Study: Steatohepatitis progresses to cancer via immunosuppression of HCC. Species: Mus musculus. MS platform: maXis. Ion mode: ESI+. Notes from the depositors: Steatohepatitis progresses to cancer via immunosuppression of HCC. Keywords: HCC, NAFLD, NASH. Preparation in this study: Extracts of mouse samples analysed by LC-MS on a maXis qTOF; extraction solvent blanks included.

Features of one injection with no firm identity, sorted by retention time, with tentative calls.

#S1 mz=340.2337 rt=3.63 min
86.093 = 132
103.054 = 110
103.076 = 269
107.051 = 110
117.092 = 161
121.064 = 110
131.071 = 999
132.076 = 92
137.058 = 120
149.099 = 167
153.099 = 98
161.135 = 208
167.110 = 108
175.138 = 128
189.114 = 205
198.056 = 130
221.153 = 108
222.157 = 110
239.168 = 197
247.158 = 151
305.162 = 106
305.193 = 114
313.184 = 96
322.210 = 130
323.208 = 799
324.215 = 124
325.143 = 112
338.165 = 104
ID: Precursor loses NH3 to 323.208. Ranked ion formulas (unconfirmed): C15H34NO7+ (score 0.64, explains 47%). Under C15H34NO7+: main product ions: 323.208 C15H31O7+, 131.071 C6H11O3+, 121.064 C8H9O+, 117.092 C6H13O2+, 107.051 C7H7O+, 103.076 C5H11O2+, 103.054 C8H7+. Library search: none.

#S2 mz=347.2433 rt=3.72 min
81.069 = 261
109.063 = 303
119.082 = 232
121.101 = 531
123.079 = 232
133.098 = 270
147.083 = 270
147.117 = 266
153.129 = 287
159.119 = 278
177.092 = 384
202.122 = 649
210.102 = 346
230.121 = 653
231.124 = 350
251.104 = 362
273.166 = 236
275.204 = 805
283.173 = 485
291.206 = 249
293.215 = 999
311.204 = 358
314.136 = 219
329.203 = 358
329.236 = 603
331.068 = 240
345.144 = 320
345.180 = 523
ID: C18H35O6+; most likely C18H34O6 as [M+H]+. No structure assigned. Some main peaks are unassigned, so the spectrum may be mixed.

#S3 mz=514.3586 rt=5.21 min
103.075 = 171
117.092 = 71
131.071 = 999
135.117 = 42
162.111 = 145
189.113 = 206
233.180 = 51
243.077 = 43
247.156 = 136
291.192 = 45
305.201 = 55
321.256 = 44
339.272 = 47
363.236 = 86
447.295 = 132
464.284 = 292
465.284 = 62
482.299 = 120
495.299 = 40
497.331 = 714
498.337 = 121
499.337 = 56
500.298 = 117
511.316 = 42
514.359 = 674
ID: Precursor loses NH3 to 497.331. By mass alone: 117.092 C6H13O2+. No confident formula. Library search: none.

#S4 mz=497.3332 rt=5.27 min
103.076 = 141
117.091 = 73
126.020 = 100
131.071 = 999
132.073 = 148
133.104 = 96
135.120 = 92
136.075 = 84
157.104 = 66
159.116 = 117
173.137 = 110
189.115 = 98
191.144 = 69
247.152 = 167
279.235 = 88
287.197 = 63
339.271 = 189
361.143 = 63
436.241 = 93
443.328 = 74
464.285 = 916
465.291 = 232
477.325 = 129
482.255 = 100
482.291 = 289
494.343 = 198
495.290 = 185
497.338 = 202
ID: Precursor loses HF to 477.325. By mass alone: 126.020 C5H4NO3+. No confident formula. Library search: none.

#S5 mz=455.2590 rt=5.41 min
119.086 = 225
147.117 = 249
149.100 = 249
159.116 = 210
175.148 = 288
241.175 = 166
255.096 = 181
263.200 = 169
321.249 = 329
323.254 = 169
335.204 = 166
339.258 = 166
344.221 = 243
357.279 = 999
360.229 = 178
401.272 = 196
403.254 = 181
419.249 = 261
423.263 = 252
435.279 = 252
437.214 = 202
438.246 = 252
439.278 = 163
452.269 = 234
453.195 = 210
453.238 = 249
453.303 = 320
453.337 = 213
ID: By mass alone: 147.117 C11H15+, 119.086 C9H11+. No confident formula. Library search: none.

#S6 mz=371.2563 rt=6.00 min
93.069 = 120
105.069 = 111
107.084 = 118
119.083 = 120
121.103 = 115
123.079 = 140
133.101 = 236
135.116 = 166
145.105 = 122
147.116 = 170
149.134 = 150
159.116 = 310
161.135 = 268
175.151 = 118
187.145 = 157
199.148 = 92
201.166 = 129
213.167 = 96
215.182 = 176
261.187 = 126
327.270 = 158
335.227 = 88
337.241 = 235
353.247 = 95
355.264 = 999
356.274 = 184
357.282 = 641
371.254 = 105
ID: Best ion formula, uncertain: C24H35O3+. This scan alone may not settle the call.

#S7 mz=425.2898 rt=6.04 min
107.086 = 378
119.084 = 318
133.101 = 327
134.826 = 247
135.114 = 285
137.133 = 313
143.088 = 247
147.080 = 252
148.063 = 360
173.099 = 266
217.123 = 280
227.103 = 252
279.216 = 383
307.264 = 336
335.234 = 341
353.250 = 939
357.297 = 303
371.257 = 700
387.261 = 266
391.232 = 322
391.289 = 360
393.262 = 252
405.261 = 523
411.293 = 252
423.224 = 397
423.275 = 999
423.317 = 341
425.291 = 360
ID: Best ion formula, uncertain: C24H41O6+.

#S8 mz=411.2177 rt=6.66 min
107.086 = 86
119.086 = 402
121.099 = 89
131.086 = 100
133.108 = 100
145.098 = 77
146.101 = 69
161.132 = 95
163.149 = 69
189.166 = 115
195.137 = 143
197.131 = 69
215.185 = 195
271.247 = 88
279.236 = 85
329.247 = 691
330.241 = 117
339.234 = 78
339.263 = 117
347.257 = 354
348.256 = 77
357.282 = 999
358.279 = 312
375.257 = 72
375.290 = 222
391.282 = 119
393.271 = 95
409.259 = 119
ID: Best ion formula, uncertain: C20H36NaO5S+. This scan alone may not settle the call.

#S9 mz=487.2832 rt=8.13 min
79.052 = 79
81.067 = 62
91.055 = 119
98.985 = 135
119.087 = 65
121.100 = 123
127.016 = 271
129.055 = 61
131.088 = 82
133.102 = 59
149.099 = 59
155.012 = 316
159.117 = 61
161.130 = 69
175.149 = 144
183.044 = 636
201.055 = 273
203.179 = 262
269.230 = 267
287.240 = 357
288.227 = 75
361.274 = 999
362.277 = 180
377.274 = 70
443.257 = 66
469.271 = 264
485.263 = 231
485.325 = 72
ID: C25H44O7P+; most likely C25H43O7P as [M+H]+. No structure assigned. Likely class: Glycerophospholipids.
Peak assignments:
  469.271: C25H42O6P+ loss of H2O
  443.257: C23H40O6P+ loss of C2H4O
  361.274: C23H37O3+
  287.240: C20H31O+
  203.179: C15H23+
  201.055: C12H9O3+
  175.149: C13H19+
  159.117: C12H15+
  155.012: C3H8O5P+
  133.102: C10H13+
  129.055: C6H9O3+
  127.016: C2H8O4P+
  119.087: C9H11+
  98.985: H4O4P+
  91.055: C7H7+

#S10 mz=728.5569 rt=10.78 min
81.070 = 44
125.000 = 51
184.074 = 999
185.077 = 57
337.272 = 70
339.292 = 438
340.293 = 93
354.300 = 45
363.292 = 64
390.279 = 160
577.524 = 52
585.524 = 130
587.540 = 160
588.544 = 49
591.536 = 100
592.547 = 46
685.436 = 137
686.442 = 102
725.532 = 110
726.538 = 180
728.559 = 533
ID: Ion formula C41H79NO7P+; adduct and structure open. Likely class: Glycerophospholipids. This scan alone may not settle the call.
Peak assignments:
  728.559: precursor
  592.547: C34H75NO4P+
  591.536: C38H71O4+
  587.540: C39H71O3+
  585.524: C39H69O3+
  363.292: C23H39O3+
  354.300: C21H40NO3+
  339.292: C21H39O3+
  184.074: C5H15NO4P+
  125.000: C2H6O4P+
  81.070: C6H9+

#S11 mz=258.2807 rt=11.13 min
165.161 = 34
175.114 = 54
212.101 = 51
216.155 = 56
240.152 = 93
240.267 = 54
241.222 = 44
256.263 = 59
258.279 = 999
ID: Best ion formula, uncertain: C16H36NO+.

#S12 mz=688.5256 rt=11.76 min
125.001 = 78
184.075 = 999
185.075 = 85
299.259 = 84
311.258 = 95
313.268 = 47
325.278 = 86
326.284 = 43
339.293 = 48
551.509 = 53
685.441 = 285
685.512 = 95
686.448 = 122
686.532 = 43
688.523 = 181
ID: Tentatively the lipid PC O-30:2 (C38H74NO7P, [M+H]+).
Peak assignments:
  688.523: precursor
  551.509: C35H67O4+
  311.258: C19H35O3+
  299.259: C18H35O3+
  125.001: C2H6O4P+

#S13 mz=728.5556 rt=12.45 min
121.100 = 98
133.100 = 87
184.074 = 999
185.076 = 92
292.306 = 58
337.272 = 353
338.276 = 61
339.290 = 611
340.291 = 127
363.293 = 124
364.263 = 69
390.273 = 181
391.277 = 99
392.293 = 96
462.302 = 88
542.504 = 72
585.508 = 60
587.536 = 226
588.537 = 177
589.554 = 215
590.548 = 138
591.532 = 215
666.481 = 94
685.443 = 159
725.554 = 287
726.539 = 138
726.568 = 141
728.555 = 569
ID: Best ion formula, uncertain: C41H79NO7P+. Likely class: Glycerophospholipids. This scan alone may not settle the call.
Peak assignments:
  728.555: precursor
  588.537: C38H70NO3+
  462.302: C23H45NO6P+
  339.290: C21H39O3+
  337.272: C21H37O3+
  184.074: C5H15NO4P+
  133.100: C10H13+

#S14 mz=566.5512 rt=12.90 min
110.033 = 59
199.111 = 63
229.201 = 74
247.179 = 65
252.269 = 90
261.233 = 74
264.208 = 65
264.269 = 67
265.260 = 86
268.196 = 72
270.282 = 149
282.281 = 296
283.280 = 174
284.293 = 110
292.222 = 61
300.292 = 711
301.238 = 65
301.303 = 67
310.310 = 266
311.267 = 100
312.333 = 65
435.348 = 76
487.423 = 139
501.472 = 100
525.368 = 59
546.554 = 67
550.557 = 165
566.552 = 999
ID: Best ion formula, uncertain: C36H72NO3+.
Structure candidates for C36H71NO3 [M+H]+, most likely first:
  CCCCCCCCCCCCCCCCCC(=O)NCCCCCCCCCCCCCCCCCC(=O)O (0.21)
  other (0.79)
Peak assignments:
  566.552: precursor
  310.310: C20H40NO+
  300.292: C18H38NO2+
  282.281: C18H36NO+
  270.282: C17H36NO+
  264.269: C18H34N+
  252.269: C17H34N+

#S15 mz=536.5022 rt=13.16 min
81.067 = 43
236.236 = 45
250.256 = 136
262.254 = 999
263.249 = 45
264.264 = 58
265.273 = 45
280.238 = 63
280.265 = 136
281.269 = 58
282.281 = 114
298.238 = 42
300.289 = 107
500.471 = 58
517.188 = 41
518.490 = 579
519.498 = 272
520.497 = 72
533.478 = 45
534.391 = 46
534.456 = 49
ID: C34H66NO3+; most likely C34H65NO3 as [M+H]+. No structure assigned. Likely class: Sphingolipids. This scan alone may not settle the call.
Peak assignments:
  300.289: C18H38NO2+
  298.238: C17H32NO3+
  282.281: C18H36NO+
  280.265: C18H34NO+
  262.254: C18H32N+
  250.256: C17H32N+

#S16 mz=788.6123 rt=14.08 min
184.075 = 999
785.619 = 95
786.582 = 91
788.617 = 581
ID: C44H87NO8P+; most likely C44H86NO8P as [M+H]+. No structure assigned. Likely class: Glycerophospholipids. This scan alone may not settle the call.
Peak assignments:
  788.617: precursor
  184.075: C5H15NO4P+

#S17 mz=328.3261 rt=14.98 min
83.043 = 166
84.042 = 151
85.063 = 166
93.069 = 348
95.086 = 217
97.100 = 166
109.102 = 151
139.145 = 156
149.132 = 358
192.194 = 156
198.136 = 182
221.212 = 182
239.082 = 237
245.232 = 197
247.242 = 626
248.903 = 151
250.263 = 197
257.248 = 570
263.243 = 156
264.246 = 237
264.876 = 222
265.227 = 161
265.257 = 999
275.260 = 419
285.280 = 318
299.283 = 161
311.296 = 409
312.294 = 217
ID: By mass alone: 109.102 C8H13+, 95.086 C7H11+. No confident formula. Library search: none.
